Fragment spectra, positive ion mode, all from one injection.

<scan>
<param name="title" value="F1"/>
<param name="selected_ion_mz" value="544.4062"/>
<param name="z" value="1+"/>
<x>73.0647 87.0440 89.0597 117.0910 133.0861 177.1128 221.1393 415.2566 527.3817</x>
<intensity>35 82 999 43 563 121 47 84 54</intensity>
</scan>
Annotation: Assigned ions: 177.1128 C8H17O4+, 133.0861 C6H13O3+, 89.0597 C4H9O2+, 87.0440 C4H7O2+. [M+NH4]+ of C26H54O10; best candidate, uncertain: CCCCCCCCOCCOCCOCCOCCOCCOCCOCCOCCOCCO. Observed at 9.3 min.
Ranked candidates for C26H54O10 [M+NH4]+: CCCCCCCCOCCOCCOCCOCCOCCOCCOCCOCCOCCO, p=66% | CCCCC(CC)COCCOCCOCCOCCOCCOCCOCCOCCOCCO, p=4% | other, p=30%

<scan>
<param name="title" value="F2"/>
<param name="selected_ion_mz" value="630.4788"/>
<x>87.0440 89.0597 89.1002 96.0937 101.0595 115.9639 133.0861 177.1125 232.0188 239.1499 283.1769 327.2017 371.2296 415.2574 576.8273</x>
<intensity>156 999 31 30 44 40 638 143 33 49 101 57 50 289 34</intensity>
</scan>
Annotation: Main product ions: 133.0861 C6H13O3+, 89.0597 C4H9O2+. Likely formula C31H64O11 ([M+NH4]+, ion C31H68NO11+). Observed at 9.3 min.
Ranked candidates for C31H64O11 [M+NH4]+: CCCCCCCCCCCOCCOCCOCCOCCOCCOCCOCCOCCOCCOCCO, p=35% | CCCCCC(CCCCC)OCCOCCOCCOCCOCCOCCOCCOCCOCCOCCO, p=7% | other, p=58%

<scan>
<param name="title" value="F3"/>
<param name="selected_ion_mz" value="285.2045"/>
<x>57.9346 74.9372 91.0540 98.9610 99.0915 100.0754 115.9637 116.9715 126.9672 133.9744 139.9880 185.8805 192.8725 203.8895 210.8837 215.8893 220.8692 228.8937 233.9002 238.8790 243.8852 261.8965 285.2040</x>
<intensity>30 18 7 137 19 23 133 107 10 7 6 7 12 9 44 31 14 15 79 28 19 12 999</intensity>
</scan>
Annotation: Low-mass fragments fit 99.0915 C5H11N2+. No confident formula. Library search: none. Observed at 9.2 min.

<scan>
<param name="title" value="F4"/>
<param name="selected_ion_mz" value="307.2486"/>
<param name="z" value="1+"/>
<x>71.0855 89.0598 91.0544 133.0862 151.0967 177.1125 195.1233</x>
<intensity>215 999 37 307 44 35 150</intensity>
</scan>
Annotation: Fragments: 195.1233 C8H19O5+, 133.0862 C6H13O3+, 89.0598 C4H9O2+, 71.0855 C5H11+. Likely CCCCCCCCOCCOCCOCCOCCO (C16H34O5, [M+H]+). Class: Organooxygen compounds. Observed at 9.3 min.
Ranked candidates for C16H34O5 [M+H]+: CCCCCCCCOCCOCCOCCOCCO, p=81% | other, p=19%

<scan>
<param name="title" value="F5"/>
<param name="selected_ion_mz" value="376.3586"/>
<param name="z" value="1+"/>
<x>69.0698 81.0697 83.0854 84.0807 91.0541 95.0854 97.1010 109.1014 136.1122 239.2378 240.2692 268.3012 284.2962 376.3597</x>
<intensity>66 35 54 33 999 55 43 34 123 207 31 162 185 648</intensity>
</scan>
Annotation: Low-mass fragments fit 136.1122 C9H14N+, 91.0541 C7H7+, 69.0698 C5H9+. Candidate ion formulas, none certain: C25H46NO+ (score 0.36, explains 64%). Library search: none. Observed at 9.4 min.

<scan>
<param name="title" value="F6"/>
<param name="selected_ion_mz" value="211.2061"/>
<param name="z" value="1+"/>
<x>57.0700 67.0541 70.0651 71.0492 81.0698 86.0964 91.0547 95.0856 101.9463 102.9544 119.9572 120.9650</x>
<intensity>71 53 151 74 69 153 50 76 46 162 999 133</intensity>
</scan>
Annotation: Low-mass fragments fit 95.0856 C7H11+, 71.0492 C4H7O+, 57.0700 C4H9+. No confident formula. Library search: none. Observed at 9.2 min.

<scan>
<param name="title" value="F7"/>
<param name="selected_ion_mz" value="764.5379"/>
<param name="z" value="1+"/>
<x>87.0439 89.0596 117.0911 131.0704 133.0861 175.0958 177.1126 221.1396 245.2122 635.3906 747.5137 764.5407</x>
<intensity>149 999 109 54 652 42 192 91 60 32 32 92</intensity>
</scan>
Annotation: Ion formula probably C36H78NO15+. Observed at 9.4 min.
Ranked candidates for C36H74O15 [M+NH4]+: CCCCCCCCOCCOCCOCCOCCOCCOCCOCCOCCOCCOCCOCCOCCOCCOCCO, p=43% | other, p=57%

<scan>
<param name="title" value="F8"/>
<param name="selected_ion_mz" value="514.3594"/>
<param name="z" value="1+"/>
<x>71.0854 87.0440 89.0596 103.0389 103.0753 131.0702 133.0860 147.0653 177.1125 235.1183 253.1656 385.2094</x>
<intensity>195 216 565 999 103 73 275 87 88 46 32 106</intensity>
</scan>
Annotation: Assigned ions: 133.0860 C6H13O3+, 103.0389 C4H7O3+, 89.0596 C4H9O2+. [M+NH4]+ of C24H48O10; best candidate, uncertain: CCCCCCCCOCCOCCOCCOCCOCCOCCOCCOCC(=O)O. Observed at 9.4 min.
Ranked candidates for C24H48O10 [M+NH4]+: CCCCCCCCOCCOCCOCCOCCOCCOCCOCCOCC(=O)O, p=52% | other, p=48%

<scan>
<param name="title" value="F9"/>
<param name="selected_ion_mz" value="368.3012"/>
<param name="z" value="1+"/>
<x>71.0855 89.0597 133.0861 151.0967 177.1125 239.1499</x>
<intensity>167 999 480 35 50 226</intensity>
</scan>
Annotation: Main product ions: 177.1125 C8H17O4+, 133.0861 C6H13O3+, 89.0597 C4H9O2+, 71.0855 C5H11+. Likely 3,6,9,12,15-Pentaoxatricosan-1-ol, CCCCCCCCOCCOCCOCCOCCOCCO (C18H38O6, [M+NH4]+). Observed at 9.3 min.
Ranked candidates for C18H38O6 [M+NH4]+: 3,6,9,12,15-Pentaoxatricosan-1-ol, CCCCCCCCOCCOCCOCCOCCOCCO, p=71% | other, p=29%

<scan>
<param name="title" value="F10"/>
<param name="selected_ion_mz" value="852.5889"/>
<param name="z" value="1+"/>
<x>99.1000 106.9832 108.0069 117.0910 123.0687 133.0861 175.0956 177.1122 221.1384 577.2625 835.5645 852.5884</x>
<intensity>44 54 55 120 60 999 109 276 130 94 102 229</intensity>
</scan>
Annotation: Low-mass fragments fit 133.0861 C6H13O3+, 117.0910 C6H13O2+. No confident formula. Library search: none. Observed at 9.3 min.

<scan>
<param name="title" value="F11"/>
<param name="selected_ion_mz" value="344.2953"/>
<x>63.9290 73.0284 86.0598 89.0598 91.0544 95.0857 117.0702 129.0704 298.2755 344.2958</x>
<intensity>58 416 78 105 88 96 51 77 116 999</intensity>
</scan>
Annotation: Low-mass fragments fit 95.0857 C7H11+, 89.0598 C4H9O2+, 73.0284 C3H5O2+. No confident formula. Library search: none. Observed at 9.2 min.

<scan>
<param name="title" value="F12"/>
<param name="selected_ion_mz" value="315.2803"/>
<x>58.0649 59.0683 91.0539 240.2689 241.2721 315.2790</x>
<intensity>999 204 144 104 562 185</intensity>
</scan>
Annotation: Assigned ions: 91.0539 C7H7+, 58.0649 C3H8N+. Ion formula probably C21H35N2+. Observed at 9.4 min.

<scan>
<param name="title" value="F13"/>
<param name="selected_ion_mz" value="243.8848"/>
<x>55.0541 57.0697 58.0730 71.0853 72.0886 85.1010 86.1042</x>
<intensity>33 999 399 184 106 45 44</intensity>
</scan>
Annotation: No confident formula. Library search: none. Observed at 9.3 min.

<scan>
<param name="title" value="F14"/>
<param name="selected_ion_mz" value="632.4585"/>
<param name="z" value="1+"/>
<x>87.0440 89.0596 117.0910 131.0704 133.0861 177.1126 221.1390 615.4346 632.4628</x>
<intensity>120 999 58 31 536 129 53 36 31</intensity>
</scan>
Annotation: Peaks explained: 177.1126 C8H17O4+, 133.0861 C6H13O3+, 89.0596 C4H9O2+. [M+NH4]+ of C30H62O12; best candidate, uncertain: CCCCCCCCOCCOCCOCCOCCOCCOCCOCCOCCOCCOCCOCCO. Class: Organooxygen compounds. Observed at 9.4 min.
Ranked candidates for C30H62O12 [M+NH4]+: CCCCCCCCOCCOCCOCCOCCOCCOCCOCCOCCOCCOCCOCCO, p=61% | other, p=39%

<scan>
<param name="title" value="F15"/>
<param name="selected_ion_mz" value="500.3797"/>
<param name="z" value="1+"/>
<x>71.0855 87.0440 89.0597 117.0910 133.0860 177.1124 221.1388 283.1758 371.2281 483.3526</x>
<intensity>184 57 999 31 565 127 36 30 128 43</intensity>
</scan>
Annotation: Main product ions: 371.2281 C16H35O9+, 177.1124 C8H17O4+, 133.0860 C6H13O3+, 89.0597 C4H9O2+, 87.0440 C4H7O2+, 71.0855 C5H11+. [M+NH4]+ of C24H50O9; best candidate, uncertain: CCCCCCCCOCCOCCOCCOCCOCCOCCOCCOCCO. Observed at 9.3 min.
Ranked candidates for C24H50O9 [M+NH4]+: CCCCCCCCOCCOCCOCCOCCOCCOCCOCCOCCO, p=65% | other, p=35%

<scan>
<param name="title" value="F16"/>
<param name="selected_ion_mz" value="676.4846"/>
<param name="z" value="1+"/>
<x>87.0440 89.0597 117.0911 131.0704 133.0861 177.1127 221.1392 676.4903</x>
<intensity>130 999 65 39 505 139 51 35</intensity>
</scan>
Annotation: Peaks explained: 221.1392 C10H21O5+, 177.1127 C8H17O4+, 133.0861 C6H13O3+, 117.0911 C6H13O2+, 89.0597 C4H9O2+, 87.0440 C4H7O2+. [M+NH4]+ of C32H66O13; best candidate, uncertain: CCCCCCCCOCCOCCOCCOCCOCCOCCOCCOCCOCCOCCOCCOCCO. Class: Organooxygen compounds. Observed at 9.4 min.
Ranked candidates for C32H66O13 [M+NH4]+: CCCCCCCCOCCOCCOCCOCCOCCOCCOCCOCCOCCOCCOCCOCCO, p=69% | other, p=31%

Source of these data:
Organism: Escherichia coli
MS platform: Orbitrap ID-X
Study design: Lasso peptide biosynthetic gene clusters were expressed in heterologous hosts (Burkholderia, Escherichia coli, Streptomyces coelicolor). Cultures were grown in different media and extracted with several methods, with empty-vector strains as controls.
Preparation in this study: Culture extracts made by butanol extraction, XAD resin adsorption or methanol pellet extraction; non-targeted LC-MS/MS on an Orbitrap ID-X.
Extract: butanol
Method: Orbitrap ID-X LC-MS/MS
Genotype: empty vector control
Data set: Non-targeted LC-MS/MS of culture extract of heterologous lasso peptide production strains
